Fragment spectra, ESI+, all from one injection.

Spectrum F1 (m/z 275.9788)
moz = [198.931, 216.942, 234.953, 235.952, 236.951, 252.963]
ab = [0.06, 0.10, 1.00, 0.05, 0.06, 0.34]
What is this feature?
Reads as inorganic or metal-containing ion. RT 4.9 min.

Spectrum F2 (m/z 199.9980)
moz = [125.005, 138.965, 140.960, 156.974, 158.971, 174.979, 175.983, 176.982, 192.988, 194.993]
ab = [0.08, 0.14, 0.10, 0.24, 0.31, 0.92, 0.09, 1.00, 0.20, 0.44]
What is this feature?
Reads as inorganic or metal-containing ion. RT 5.1 min.

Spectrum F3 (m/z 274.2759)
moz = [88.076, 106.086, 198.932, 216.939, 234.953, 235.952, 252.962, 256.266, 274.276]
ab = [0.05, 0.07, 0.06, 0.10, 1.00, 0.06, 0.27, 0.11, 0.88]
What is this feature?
Ion formula C16H36NO2+; adduct and structure open. Much of the strong signal is not assigned to this ion. RT 5.2 min.

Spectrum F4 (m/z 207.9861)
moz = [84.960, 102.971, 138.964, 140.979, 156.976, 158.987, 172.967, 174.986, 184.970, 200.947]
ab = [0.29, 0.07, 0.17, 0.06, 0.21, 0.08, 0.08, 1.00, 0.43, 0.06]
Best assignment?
Reads as inorganic or metal-containing ion. RT 5.2 min.

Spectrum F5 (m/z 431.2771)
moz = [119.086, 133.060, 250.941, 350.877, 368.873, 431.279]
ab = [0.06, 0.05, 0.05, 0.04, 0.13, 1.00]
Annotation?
Tentative composition C24H40NaO5+. A better scan would help confirm this. RT 5.2 min.

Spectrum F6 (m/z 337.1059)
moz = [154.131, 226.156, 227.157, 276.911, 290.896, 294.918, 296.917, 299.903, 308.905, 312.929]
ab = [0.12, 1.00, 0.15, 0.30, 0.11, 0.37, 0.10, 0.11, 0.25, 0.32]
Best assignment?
No confident match or formula. RT 5.0 min.

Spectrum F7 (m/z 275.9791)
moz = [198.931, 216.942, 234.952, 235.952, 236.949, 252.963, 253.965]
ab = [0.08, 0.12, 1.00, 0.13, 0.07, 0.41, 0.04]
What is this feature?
Reads as inorganic or metal-containing ion. RT 5.0 min.

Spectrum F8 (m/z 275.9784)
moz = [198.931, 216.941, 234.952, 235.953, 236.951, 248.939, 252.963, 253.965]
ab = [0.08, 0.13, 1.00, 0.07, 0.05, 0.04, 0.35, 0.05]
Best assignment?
Reads as inorganic or metal-containing ion. RT 5.1 min.

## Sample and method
Sample origin: Mus musculus
Acquired on: impact
Preparation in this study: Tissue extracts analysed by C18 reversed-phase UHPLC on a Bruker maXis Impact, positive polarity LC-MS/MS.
Run details: material: vagina; method: C18 RP-UHPLC positive maXis Impact; treatment: GBS colonization
